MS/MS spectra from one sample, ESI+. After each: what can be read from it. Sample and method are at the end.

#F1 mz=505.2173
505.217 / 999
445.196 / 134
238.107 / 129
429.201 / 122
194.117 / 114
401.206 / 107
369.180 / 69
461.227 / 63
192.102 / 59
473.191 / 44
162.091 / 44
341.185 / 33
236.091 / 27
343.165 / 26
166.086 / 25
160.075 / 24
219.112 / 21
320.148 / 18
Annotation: Likely calcium adduct ion: CaC16H39N3O12+. (p = 0.62). Retention 4.5 min.

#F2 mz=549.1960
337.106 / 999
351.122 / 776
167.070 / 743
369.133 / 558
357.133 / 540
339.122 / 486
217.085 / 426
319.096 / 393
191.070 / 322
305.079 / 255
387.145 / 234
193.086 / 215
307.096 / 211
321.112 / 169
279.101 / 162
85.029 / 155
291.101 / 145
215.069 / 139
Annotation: Tentatively COc1cc(C2Oc3c(OC)cc(C=CC=O)cc3C2COC2OC(CO)C(O)C(O)C2O)cc(OC)c1O or a related isomer (C27H32O12, [M+H]+). Class: 2-arylbenzofuran flavonoids. (p = 0.51). Retention 5.0 min.
Fragment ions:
- 85.029 = C4H5O2+
- 167.070 = C9H11O3+
- 191.070 = C11H11O3+
- 193.086 = C11H13O3+
- 217.085 = C13H13O3+
- 279.101 = C18H15O3+
- 291.101 = C19H15O3+
- 307.096 = C19H15O4+
- 321.112 = C20H17O4+
- 337.106 = C20H17O5+
- 339.122 = C20H19O5+
- 351.122 = C21H19O5+ (loss of C6H14O7)
- 357.133 = C20H21O6+ (loss of C7H12O6)
- 369.133 = C21H21O6+ (loss of C6H12O6)
- 387.145 = C21H23O7+ (loss of C6H10O5)
Candidates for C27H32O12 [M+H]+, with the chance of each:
- COc1cc(C2Oc3c(OC)cc(C=CC=O)cc3C2COC2OC(CO)C(O)C(O)C2O)cc(OC)c1O: 27%
- none of these: 73%

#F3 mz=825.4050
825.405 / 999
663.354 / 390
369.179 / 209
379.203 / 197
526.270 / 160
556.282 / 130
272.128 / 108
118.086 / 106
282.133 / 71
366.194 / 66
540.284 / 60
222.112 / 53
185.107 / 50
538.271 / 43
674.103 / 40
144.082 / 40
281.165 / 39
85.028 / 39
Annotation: Precursor loses C6H10O5 to 663.354. By mass alone: 118.086 C5H12NO2+, 85.028 C4H5O2+. Retention 4.7 min.

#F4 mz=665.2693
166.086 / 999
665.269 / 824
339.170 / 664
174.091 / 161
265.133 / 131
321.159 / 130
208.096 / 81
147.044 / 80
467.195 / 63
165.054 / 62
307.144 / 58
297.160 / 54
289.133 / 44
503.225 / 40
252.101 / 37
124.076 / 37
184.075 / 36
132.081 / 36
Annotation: Ranked ion formulas (unconfirmed): C35H41N2O11+, score 0.17. Retention 4.8 min.

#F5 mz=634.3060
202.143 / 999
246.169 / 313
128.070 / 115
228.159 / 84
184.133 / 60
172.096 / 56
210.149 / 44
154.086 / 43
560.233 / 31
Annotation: Ranked ion formulas (unconfirmed): C29H48NO14+, score 0.62. If C29H48NO14+: assigned ions: 246.169 C12H24NO4+, 228.159 C12H22NO3+, 210.149 C12H20NO2+, 202.143 C10H20NO3+, 184.133 C10H18NO2+, 172.096 C8H14NO3+, 154.086 C8H12NO2+. Retention 4.9 min.

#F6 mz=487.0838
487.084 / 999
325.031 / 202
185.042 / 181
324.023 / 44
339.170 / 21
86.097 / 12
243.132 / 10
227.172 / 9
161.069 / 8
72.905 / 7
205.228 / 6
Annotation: Tentatively Hyperoside, O=c1c(OC2OC(CO)C(O)C(O)C2O)c(-c2ccc(O)c(O)c2)oc2cc(O)cc(O)c12 or a related isomer (C21H20O12, [M+Na]+). (p = 0.64). Retention 4.5 min.
Fragment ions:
- 185.042 = C6H10NaO5+
- 324.023 = C15H9NaO7+•
- 325.031 = C15H10NaO7+ (loss of C6H10O5)
- 487.084 = C21H20NaO12+ (precursor)
Candidates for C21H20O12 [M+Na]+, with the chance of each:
- Hyperoside, O=c1c(OC2OC(CO)C(O)C(O)C2O)c(-c2ccc(O)c(O)c2)oc2cc(O)cc(O)c12: 64%
- Isoquercitroside, O=c1c(OC2OC(C(O)CO)C(O)C2O)c(-c2ccc(O)c(O)c2)oc2cc(O)cc(O)c12: 8%
- none of these: 28%

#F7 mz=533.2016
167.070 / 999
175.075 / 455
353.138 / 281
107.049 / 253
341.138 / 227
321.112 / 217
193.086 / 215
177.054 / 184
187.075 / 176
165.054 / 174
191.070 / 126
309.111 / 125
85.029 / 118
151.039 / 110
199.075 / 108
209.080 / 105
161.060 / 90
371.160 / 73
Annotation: Tentatively COc1cc(C2Oc3c(OC)cc(C=CCO)cc3C2COC2OC(CO)C(O)C(O)C2O)cc(OC)c1O or a related isomer (C27H34O12, [M+H-H2O]+). (p = 0.51). Retention 4.7 min.
Fragment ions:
- 85.029 = C4H5O2+
- 107.049 = C7H7O+
- 151.039 = C8H7O3+
- 161.060 = C10H9O2+
- 165.054 = C9H9O3+
- 167.070 = C9H11O3+
- 175.075 = C11H11O2+
- 177.054 = C10H9O3+
- 187.075 = C12H11O2+
- 191.070 = C11H11O3+
- 193.086 = C11H13O3+
- 199.075 = C13H11O2+
- 209.080 = C11H13O4+
- 309.111 = C19H17O4+
- 321.112 = C20H17O4+
- 341.138 = C20H21O5+ (loss of C7H12O6)
- 353.138 = C21H21O5+ (loss of C6H12O6)

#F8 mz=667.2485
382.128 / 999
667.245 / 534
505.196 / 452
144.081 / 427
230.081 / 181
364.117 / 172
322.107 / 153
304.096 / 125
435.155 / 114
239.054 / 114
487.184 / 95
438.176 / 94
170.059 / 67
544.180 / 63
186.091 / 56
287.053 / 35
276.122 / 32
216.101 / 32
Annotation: Precursor loses C6H10O5 to 505.196. By mass alone: 144.081 C10H10N+. Ranked ion formulas (unconfirmed): C34H39N2O12+, score 0.14; C38H39N2O7S+, score 0.09. Retention 4.7 min.

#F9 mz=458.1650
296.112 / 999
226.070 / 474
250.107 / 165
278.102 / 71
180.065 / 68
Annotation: Likely formula C20H27NO11 ([M+H]+, ion C20H28NO11+). Class: Carboxylic acids and derivatives. (p = 0.81). Retention 4.4 min.
Fragment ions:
- 180.065 = C9H10NO3+
- 226.070 = C10H12NO5+
- 250.107 = C13H16NO4+
- 278.102 = C14H16NO5+ (loss of C6H12O6)
- 296.112 = C14H18NO6+ (loss of C6H10O5)
Candidates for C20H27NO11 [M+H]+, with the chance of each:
- C=CC1C(OC2OC(CO)C(O)C(O)C2O)OC=C2C(=O)N3C(C(=O)O)CC(O)C3CC21 (in silico): 13%
- C=CC1C(OC2OC(CO)C(O)C(O)C2O)OC=C2C(=O)N3C(CC(O)C3C(=O)O)CC21 (in silico): 4%
- none of these: 83%

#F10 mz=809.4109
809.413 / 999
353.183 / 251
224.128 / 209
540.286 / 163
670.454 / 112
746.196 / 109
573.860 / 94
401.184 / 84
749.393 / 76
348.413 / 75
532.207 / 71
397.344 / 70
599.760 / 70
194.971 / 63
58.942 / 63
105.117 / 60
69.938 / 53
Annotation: Likely formula C46H56N4O9 ([M+H]+, ion C46H57N4O9+). (p = 0.85). Retention 5.0 min.
Fragment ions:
- 224.128 = C12H18NO3+
- 397.344 = C23H45N2O3+
- 532.207 = C29H30N3O7+
- 540.286 = C33H38N3O4+
- 749.393 = C44H53N4O7+ (loss of C2H4O2)
- 809.413 = C46H57N4O9+ (precursor)
Candidates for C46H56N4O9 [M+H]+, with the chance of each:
- Leurosine, CCC12CN3CCc4c([nH]c5ccccc45)C(C(=O)OC)(c4cc5c(cc4OC)N(C)C4C(O)(C(=O)OC)C(OC(C)=O)C6(CC)C=CCN7CCC54C76)CC(C3)C1O2: 30%
- CCC1(O)CC2CN(CCc3c([nH]c4ccccc34)C(C(C)=O)(c3cc4c(cc3OC)N(C=O)C3C(O)(C(=O)OC)C(OC(C)=O)C5(CC)C=CCN6CCC43C65)C2)C1: 8%
- CCC1(O)CC2CN(CCc3c([nH]c4ccccc34)C(C(=O)OC)(c3cc4c(cc3OC)N(C=O)C3C(O)(C(C)=O)C(OC(C)=O)C5(CC)C=CCN6CCC43C65)C2)C1: 6%
- CCC1=CC2CC(C(=O)OC)(c3cc4c(cc3OC)N(C)C3C(O)(C(=O)OC)C(OC(C)=O)C5(CC)C=CCN6CCC43C65)c3[nH]c4ccccc4c3CCN(C1)C2O: 5%
- CCC12CC3CN(CCc4c([nH]c5ccccc45)C(C(=O)OC)(c4cc5c(cc4OC)N(C)C4C(O)(C(=O)OC)C(OC(C)=O)C6(CC)C=CCN7CCC54C76)C3)C1O2: 3%
- none of these: 48%

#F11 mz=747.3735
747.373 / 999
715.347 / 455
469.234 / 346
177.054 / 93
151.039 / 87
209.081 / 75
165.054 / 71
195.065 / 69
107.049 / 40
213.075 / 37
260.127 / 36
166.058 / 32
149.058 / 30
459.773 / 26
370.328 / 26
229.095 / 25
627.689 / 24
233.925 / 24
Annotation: Tentative composition C44H51N4O7+. (p = 0.67). Retention 4.8 min.
Fragment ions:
- 107.049 = C7H7O+
- 151.039 = C8H7O3+
- 165.054 = C9H9O3+
- 177.054 = C10H9O3+
- 195.065 = C10H11O4+
- 209.081 = C11H13O4+
- 213.075 = C10H13O5+
- 469.234 = C26H33N2O6+
- 715.347 = C43H47N4O6+ (loss of CH4O)
- 747.373 = C44H51N4O7+ (precursor)
Candidates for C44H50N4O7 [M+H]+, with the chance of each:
- CCC12C=CCN3CCC4(C(=C(C(=O)OC)C1)Nc1cc(OC)c(C5C6OC6C6(CC)CC(C(=O)OC)=C7Nc8cc(OC)ccc8C78CCN5C86)cc14)C32: 13%
- CCC12C=CC(C34CN5CCC67C(=C(C(=O)OC)CC(CC)(C56)C3O4)Nc3cc(OC)ccc37)N3CCC4(C(=C(C(=O)OC)C1)Nc1cc(OC)ccc14)C32: 4%
- COC(=O)C1=C2Nc3ccccc3C23CCN2C(O)C4(CC5CC67CCC(=O)OC6CCN6CCC8(c9cccc(OC)c9N(C4)C58)C67)C4OCCC4(C1)C23 (in silico): 3%
- COC(=O)C1=C2Nc3ccc(O)cc3C23CCN2CC4(CC5CC67CC(=O)CC6CCN6CCC8(c9cccc(OC)c9N(C4)C58O)C67)C4OCCC4(C1)C23 (in silico): 3%
- none of these: 77%

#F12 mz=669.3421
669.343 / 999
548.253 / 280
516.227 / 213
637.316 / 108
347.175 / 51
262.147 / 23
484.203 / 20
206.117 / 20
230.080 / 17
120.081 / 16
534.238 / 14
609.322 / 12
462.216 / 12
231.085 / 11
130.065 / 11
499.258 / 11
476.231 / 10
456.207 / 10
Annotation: Likely formula C42H44N4O4 ([M+H]+, ion C42H45N4O4+). (p = 0.72). Retention 4.8 min.
Fragment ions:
- 120.081 = C8H10N+
- 347.175 = C22H23N2O2+
- 462.216 = C30H28N3O2+
- 484.203 = C32H26N3O2+ (loss of C10H19NO2)
- 516.227 = C33H30N3O3+ (loss of C9H15NO)
- 534.238 = C33H32N3O4+ (loss of C9H13N)
- 548.253 = C34H34N3O4+ (loss of C8H11N)
- 609.322 = C40H41N4O2+ (loss of C2H4O2)
- 637.316 = C41H41N4O3+ (loss of CH4O)
- 669.343 = C42H45N4O4+ (precursor)
Candidates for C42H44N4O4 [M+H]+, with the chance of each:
- CCC12C=CCN3CCC4(C(=C(C(=O)OC)C1)Nc1ccc(C5CC67c8ccccc8NC68C=CC6(C=CCN5C67)CC8C(=O)OC)cc14)C32 (in silico): 16%
- none of these: 84%

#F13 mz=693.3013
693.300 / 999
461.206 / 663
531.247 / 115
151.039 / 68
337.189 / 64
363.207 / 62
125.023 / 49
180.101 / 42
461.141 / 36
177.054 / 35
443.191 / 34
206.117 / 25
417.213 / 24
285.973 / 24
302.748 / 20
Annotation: Precursor loses C6H10O5 to 531.247. By mass alone: 125.023 C6H5O3+. Retention 5.0 min.

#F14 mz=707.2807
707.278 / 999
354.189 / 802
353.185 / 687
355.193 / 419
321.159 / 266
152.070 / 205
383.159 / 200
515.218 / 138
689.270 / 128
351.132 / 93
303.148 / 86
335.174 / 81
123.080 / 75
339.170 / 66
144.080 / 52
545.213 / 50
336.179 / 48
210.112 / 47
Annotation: Precursor loses H2O to 689.270. By mass alone: 144.080 C10H10N+. Ranked ion formulas (unconfirmed): C37H43N2O12+, score 0.41. Retention 4.5 min.

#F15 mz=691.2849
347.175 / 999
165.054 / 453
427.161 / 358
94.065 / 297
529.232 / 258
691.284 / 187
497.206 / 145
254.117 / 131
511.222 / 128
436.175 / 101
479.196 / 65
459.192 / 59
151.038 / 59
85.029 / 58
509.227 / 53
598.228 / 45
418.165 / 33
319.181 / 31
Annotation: Precursor loses C6H10O5 to 529.232, C6H12O6 to 511.222. By mass alone: 94.065 C6H8N+, 85.029 C4H5O2+. Retention 4.7 min.

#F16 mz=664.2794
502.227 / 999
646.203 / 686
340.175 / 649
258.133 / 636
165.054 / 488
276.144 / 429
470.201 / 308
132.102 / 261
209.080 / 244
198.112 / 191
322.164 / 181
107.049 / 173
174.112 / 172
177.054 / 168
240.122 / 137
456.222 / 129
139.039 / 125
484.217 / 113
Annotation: Precursor loses C6H10O5 to 502.227, C6H12O6 to 484.217, C12H20O10 to 340.175. By mass alone: 107.049 C7H7O+. Retention 4.8 min.

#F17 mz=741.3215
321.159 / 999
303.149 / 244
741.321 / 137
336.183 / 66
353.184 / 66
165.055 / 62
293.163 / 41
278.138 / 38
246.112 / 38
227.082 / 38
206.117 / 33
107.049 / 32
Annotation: Ranked ion formulas (unconfirmed): C38H49N2O13+, score 0.15. Retention 4.8 min.

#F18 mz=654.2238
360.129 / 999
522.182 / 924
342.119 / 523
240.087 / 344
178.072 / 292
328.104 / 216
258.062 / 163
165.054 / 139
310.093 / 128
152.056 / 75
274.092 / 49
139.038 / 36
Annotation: Tentative composition C26H40NO18+. (p = 0.51). Retention 5.1 min.
Fragment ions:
- 152.056 = C4H10NO5+
- 165.054 = C9H9O3+
- 178.072 = C6H12NO5+
- 240.087 = C11H14NO5+
- 258.062 = C10H12NO7+
- 274.092 = C11H16NO7+
- 310.093 = C14H16NO7+
- 328.104 = C14H18NO8+
- 342.119 = C15H20NO8+
- 360.129 = C15H22NO9+
- 522.182 = C21H32NO14+ (loss of C5H8O4)

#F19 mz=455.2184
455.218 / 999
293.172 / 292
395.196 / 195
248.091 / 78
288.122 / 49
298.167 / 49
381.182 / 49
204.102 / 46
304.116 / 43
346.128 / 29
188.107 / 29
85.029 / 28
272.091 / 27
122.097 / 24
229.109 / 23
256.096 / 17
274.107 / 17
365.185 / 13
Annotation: Tentative composition C25H31N2O6+. (p = 0.83). Retention 5.1 min.
Fragment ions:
- 85.029 = C4H5O2+
- 122.097 = C8H12N+
- 188.107 = C12H14NO+
- 204.102 = C12H14NO2+
- 248.091 = C13H14NO4+
- 256.096 = C15H14NO3+ (loss of C10H17NO3)
- 272.091 = C15H14NO4+ (loss of C10H17NO2)
- 274.107 = C15H16NO4+ (loss of C10H15NO2)
- 288.122 = C16H18NO4+ (loss of C9H13NO2)
- 298.167 = C18H22N2O2+•
- 346.128 = C18H20NO6+ (loss of C7H11N)
- 365.185 = C22H25N2O3+ (loss of C3H6O3)
- 381.182 = C22H25N2O4+ (loss of C3H6O2)
- 395.196 = C23H27N2O4+ (loss of C2H4O2)
- 455.218 = C25H31N2O6+ (precursor)

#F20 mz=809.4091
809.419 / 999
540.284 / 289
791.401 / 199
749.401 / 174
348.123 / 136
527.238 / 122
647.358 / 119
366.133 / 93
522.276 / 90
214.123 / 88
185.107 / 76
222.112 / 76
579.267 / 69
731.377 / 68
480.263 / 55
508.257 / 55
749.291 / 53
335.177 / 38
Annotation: Precursor loses H2O to 791.401, C6H10O5 to 647.358. Retention 4.6 min.

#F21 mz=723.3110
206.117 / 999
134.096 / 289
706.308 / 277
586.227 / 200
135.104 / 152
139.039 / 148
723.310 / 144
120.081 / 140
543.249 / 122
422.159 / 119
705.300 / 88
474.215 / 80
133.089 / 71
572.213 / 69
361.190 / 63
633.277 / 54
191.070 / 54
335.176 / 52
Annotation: Precursor loses C6H12O6 to 543.249. By mass alone: 134.096 C9H12N+, 120.081 C8H10N+. Ranked ion formulas (unconfirmed): C38H47N2O12+, score 0.15. Retention 5.0 min.

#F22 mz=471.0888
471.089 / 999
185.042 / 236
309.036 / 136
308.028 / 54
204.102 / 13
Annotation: Likely Kaempferol-3-O-glucoside, O=c1c(OC2OC(CO)C(O)C(O)C2O)c(-c2ccc(O)cc2)oc2cc(O)cc(O)c12 or a close isomer (C21H20O11, [M+Na]+). Class: Flavonoids. (p = 0.81). Retention 4.7 min.
Fragment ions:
- 185.042 = C6H10NaO5+
- 308.028 = C15H9NaO6+•
- 309.036 = C15H10NaO6+ (loss of C6H10O5)
- 471.089 = C21H20NaO11+ (precursor)
Candidates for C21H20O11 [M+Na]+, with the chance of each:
- Kaempferol-3-O-glucoside, O=c1c(OC2OC(CO)C(O)C(O)C2O)c(-c2ccc(O)cc2)oc2cc(O)cc(O)c12: 81%
- kaempferol 3-O-glucofuranoside, O=c1c(OC2OC(C(O)CO)C(O)C2O)c(-c2ccc(O)cc2)oc2cc(O)cc(O)c12: 4%
- none of these: 15%

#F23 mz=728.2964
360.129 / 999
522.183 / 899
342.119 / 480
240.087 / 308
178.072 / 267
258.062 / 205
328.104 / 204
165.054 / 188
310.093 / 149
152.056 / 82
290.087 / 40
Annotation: Ranked ion formulas (unconfirmed): C30H50NO19+, score 0.87. The first would be C30H46O19 as [M+NH4]+. If C30H50NO19+: fragment formulas: 522.183 C21H32NO14+, 360.129 C15H22NO9+, 342.119 C15H20NO8+, 328.104 C14H18NO8+, 310.093 C14H16NO7+, 290.087 C11H16NO8+, 258.062 C10H12NO7+, 240.087 C11H14NO5+, 178.072 C6H12NO5+, 165.054 C9H9O3+, 152.056 C4H10NO5+. Retention 5.1 min.

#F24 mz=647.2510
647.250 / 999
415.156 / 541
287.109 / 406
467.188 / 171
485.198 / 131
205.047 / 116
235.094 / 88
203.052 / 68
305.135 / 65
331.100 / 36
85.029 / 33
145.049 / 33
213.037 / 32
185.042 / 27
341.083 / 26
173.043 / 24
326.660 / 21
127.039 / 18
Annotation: Precursor loses C6H10O5 to 485.198, C6H12O6 to 467.188. By mass alone: 85.029 C4H5O2+. Ranked ion formulas (unconfirmed): C27H44NaO16+, score 0.49. Retention 4.7 min.

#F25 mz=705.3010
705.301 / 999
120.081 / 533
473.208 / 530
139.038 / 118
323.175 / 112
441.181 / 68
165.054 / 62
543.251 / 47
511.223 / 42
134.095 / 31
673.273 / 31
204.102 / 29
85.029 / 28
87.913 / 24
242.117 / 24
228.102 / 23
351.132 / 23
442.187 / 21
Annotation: By mass alone: 120.081 C8H10N+, 85.029 C4H5O2+. Commonly read as 120.081 (phenylalanine immonium), though other structures fit. Retention 5.0 min.

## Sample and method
Sample origin: Catharanthus roseus
Instrument: Orbitrap Fusion
Setting: botanical garden, adult live plants
Material: leaf
Dataset: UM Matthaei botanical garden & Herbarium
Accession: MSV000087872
